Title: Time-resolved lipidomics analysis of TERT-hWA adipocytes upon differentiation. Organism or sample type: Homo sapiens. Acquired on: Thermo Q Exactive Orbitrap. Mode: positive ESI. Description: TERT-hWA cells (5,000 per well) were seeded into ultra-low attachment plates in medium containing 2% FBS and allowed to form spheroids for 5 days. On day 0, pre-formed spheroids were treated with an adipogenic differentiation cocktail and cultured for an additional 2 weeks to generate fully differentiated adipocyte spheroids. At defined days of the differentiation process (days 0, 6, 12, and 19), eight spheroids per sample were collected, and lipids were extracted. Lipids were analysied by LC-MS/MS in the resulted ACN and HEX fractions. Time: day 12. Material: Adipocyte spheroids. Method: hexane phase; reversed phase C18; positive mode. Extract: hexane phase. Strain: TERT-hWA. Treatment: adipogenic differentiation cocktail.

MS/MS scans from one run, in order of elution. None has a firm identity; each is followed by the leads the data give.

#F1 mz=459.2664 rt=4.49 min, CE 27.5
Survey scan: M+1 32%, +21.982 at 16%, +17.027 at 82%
{57.0707, 0.027} | {66.0329, 0.075} | {66.0348, 0.022}
{80.9485, 0.023} | {128.9536, 0.036} | {291.0782, 0.119} [C15H16O4P+]
{347.1409, 0.409} [C19H24O4P+] | {403.2039, 1.000} [C23H32O4P+ loss of C4H8] | {459.2658, 0.039} [C27H40O4P+ precursor]
Call: Tentative composition C27H40O4P+. Confidence 0.54.

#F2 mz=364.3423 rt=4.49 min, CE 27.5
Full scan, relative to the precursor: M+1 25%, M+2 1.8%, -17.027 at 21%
{57.0707, 0.218} [C4H9+] | {66.0718, 0.184} | {66.0738, 0.327}
{69.0706, 0.050} [C5H9+] | {71.0863, 0.182} [C5H11+] | {73.0292, 0.097} [C3H5O2+]
{80.9486, 0.098} | {82.9455, 0.052} | {85.1017, 0.110} [C6H13+]
{89.0604, 1.000} | {90.9773, 0.302} | {97.0052, 0.071}
{97.0081, 0.161} | {107.0707, 0.148} [C4H11O3+] | {133.0861, 0.275}
{149.0235, 0.098} | {149.1176, 0.151} [C7H17O3+] | {151.0967, 0.965} [C6H15O4+]
{158.9647, 0.055} | {164.9208, 0.247} | {252.0500, 0.110}
{306.8521, 0.400}
Call: Tentatively 2-[2-(2-tetradecoxyethoxy)ethoxy]ethanol, CCCCCCCCCCCCCCOCCOCCOCCO or a related isomer (C20H42O4, [M+NH4]+). Confidence 0.59.
Candidates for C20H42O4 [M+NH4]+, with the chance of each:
2-[2-(2-tetradecoxyethoxy)ethoxy]ethanol, CCCCCCCCCCCCCCOCCOCCOCCO, p=59%
not listed, p=41%

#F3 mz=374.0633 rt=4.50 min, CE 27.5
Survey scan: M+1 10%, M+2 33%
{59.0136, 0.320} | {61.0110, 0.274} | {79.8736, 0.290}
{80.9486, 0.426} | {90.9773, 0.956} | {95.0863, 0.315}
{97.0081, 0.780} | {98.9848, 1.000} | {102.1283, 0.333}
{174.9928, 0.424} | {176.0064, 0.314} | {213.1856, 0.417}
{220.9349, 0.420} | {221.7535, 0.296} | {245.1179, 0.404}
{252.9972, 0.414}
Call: Reads as inorganic or metal-containing ion. This scan alone may not settle the call. Confidence 0.78.

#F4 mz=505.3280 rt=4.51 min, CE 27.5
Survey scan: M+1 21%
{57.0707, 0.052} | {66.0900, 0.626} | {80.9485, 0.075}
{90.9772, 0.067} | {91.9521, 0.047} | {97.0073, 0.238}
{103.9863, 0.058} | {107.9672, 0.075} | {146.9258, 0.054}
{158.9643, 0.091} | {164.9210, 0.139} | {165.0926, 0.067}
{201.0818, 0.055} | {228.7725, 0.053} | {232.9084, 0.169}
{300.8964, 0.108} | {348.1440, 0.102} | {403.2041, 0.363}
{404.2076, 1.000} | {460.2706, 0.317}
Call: Mass differences fit C2H7N to 460.2706. Fragments with one fitting formula: 57.0707 C4H9+. Formula: undetermined. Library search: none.

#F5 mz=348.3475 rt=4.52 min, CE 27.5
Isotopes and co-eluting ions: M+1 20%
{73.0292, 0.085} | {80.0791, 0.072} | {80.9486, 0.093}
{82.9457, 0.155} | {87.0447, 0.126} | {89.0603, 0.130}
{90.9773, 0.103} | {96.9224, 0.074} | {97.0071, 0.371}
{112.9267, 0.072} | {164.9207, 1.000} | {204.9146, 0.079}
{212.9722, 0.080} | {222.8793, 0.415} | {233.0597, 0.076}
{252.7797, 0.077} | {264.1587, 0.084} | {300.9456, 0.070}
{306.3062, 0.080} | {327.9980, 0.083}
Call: Fragments with one fitting formula: 89.0603 C4H9O2+, 87.0447 C4H7O2+, 73.0292 C3H5O2+. Formula: undetermined. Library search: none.

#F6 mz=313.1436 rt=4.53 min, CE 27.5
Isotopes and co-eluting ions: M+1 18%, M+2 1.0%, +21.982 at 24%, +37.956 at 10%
{57.0707, 0.038} | {59.0501, 0.042} [C3H7O+] | {65.9099, 0.029}
{65.9118, 0.070} | {80.9486, 0.034} | {91.0549, 1.000} [C7H7+]
{149.0236, 0.320} [C8H5O3+] | {159.0209, 0.124} | {191.0710, 0.045} [C11H11O3+]
{209.0814, 0.076} [C11H13O4+] | {215.0836, 0.095} | {219.0786, 0.027}
{275.1406, 0.043}
Call: Likely Benzyl butyl phthalate, CCCCOC(=O)c1ccccc1C(=O)OCc1ccccc1 or a close isomer (C19H20O4, [M+H]+). Class: Benzene and substituted derivatives. Confidence 0.83.
Candidates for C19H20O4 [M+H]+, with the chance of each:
Benzyl butyl phthalate, CCCCOC(=O)c1ccccc1C(=O)OCc1ccccc1, p=83%
not listed, p=17%

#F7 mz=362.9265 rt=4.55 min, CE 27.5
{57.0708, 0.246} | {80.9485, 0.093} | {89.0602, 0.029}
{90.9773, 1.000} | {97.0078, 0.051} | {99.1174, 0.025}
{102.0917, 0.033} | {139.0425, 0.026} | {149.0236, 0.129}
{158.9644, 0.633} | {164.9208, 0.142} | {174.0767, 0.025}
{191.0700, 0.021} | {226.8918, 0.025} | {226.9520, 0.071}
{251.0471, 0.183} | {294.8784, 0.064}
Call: Probably not a sample metabolite as such: salt cluster ion, C5H5O10Na6+. Confidence 0.94. The spectrum may be mixed.

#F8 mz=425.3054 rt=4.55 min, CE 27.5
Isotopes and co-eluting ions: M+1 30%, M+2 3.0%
{57.0707, 0.437} [C4H9+] | {65.8995, 0.419} | {65.9015, 0.689}
{89.0605, 0.240} | {90.9773, 0.746} | {95.0861, 0.270} [C7H11+]
{97.0072, 0.378} | {109.1016, 0.863} [C8H13+] | {111.0810, 0.192} [C7H11O+]
{125.0965, 0.266} [C8H13O+] | {133.0862, 0.190} | {139.0757, 0.621} [C8H11O2+]
{149.1328, 0.569} [C11H17+] | {151.1484, 0.271} [C11H19+] | {164.9210, 0.185}
{167.1434, 0.344} [C11H19O+] | {195.1385, 0.839} [C12H19O2+] | {215.1434, 0.614} [C15H19O+]
{220.9352, 0.381} | {271.2062, 0.360} [C19H27O+] | {313.1800, 0.868} [C20H25O3+]
{369.2431, 1.000} [C24H33O3+ loss of C4H8]
Call: Likely formula C28H40O3 ([M+H]+, ion C28H41O3+). Confidence 0.85.

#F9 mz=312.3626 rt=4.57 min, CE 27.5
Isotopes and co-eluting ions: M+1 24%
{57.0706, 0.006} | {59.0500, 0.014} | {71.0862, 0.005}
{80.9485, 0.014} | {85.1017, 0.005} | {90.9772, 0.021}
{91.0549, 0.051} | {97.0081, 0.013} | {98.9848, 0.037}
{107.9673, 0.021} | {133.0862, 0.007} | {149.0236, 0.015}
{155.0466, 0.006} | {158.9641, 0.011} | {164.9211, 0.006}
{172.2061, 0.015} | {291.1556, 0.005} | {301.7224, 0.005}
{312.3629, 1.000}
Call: Fragments with one fitting formula: 172.2061 C11H26N+, 91.0549 C7H7+, 85.1017 C6H13+, 71.0862 C5H11+, 59.0500 C3H7O+, 57.0706 C4H9+. Commonly read as 91.0549 (benzyl or tropylium), though other structures fit. Formula: undetermined. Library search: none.

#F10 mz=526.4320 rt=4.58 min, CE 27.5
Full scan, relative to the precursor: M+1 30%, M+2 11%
{57.0707, 0.070} [C4H9+] | {80.9485, 0.118} | {87.0447, 0.088} [C4H7O2+]
{89.0604, 0.958} | {90.9772, 0.063} | {97.0061, 0.132}
{97.0088, 0.115} | {102.1281, 0.054} | {128.9538, 0.107}
{133.0862, 1.000} | {145.9166, 0.060} | {149.1174, 0.099} [C7H17O3+]
{164.9211, 0.066} | {177.1125, 0.242} | {197.7845, 0.056}
{216.9236, 0.084} | {238.8851, 0.066} | {239.1489, 0.075}
{272.1482, 0.059} | {324.3169, 0.072} | {327.2015, 0.140} [C14H31O8+]
{460.1914, 0.068}
Call: Likely formula C27H56O8 ([M+NH4]+, ion C27H60NO8+). Confidence 0.89.
Candidates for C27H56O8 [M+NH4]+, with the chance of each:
CCCCCCCCCCCCCOCCOCCOCCOCCOCCOCCOCCO, p=27%
CC(C)CCCCCCCCCCOCCOCCOCCOCCOCCOCCOCCO, p=7%
CCCCCCCCCCCC(C)OCCOCCOCCOCCOCCOCCOCCO (in silico), p=4%
not listed, p=62%

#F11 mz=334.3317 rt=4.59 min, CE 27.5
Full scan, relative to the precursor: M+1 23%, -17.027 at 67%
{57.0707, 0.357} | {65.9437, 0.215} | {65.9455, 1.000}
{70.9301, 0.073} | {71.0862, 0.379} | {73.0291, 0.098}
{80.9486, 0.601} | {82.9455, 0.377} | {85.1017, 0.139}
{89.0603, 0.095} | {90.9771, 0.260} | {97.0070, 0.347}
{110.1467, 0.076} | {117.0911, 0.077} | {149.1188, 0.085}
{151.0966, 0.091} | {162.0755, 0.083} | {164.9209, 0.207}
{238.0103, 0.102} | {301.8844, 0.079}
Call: Tentative composition C19H44NO3+. This scan alone may not settle the call. Much of the strong signal is not assigned to this ion.

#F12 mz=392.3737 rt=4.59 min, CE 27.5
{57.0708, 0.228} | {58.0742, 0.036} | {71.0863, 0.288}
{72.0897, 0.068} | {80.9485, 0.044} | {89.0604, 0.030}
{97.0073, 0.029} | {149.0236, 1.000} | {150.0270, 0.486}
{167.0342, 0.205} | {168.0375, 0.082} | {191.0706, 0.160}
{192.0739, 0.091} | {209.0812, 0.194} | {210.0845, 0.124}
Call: Tentative composition C22H50NO4+. The spectrum may be mixed.

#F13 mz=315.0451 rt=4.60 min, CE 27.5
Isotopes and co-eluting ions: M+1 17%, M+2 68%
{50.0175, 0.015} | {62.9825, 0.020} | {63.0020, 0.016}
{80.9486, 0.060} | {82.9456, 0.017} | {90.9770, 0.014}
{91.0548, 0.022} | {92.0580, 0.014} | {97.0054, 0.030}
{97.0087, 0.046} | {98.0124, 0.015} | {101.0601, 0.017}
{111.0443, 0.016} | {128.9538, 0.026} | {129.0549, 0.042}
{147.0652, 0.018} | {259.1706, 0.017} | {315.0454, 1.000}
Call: Fragments with one fitting formula: 101.0601 C5H9O2+, 91.0548 C7H7+. Commonly read as 91.0548 (benzyl or tropylium), though other structures fit. Formula: undetermined. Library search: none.

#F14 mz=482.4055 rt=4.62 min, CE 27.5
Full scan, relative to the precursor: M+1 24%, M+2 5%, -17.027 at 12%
{66.0536, 0.139} | {66.0556, 0.324} | {71.0862, 0.052} [C5H11+]
{82.9454, 0.059} | {89.0603, 1.000} | {90.9773, 0.131}
{97.0052, 0.073} | {97.0083, 0.139} | {133.0862, 0.985}
{149.1174, 0.116} [C7H17O3+] | {177.1125, 0.240} | {195.1232, 0.079} [C8H19O5+]
{220.9348, 0.124} | {223.0646, 0.066} | {239.1493, 0.061} [C10H23O6+]
{278.8938, 0.052} | {283.1758, 0.320} [C12H27O7+] | {288.9229, 0.114}
{299.0620, 0.059} | {306.8524, 0.071} | {397.1122, 0.047}
{480.1305, 0.047}
Call: Likely formula C25H52O7 ([M+NH4]+, ion C25H56NO7+). Class: Organooxygen compounds. Confidence 0.86.
Candidates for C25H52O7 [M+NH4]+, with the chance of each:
CCCCCCCCCCCCCOCCOCCOCCOCCOCCOCCO, p=27%
CCCCCCCCCCCC(C)OCCOCCOCCOCCOCCOCCO (in silico), p=8%
not listed, p=65%

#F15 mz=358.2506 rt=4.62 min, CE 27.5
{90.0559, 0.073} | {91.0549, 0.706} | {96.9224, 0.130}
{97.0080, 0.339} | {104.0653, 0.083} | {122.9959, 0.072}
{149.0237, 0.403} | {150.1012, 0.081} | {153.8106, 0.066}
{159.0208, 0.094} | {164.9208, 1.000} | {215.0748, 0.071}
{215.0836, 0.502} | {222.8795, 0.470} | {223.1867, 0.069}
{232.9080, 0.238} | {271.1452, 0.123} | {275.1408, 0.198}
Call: Fragments with one fitting formula: 91.0549 C7H7+, 90.0559 C3H8NO2+. Commonly read as 91.0549 (benzyl or tropylium), though other structures fit. Formula: undetermined. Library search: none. The spectrum may be mixed.
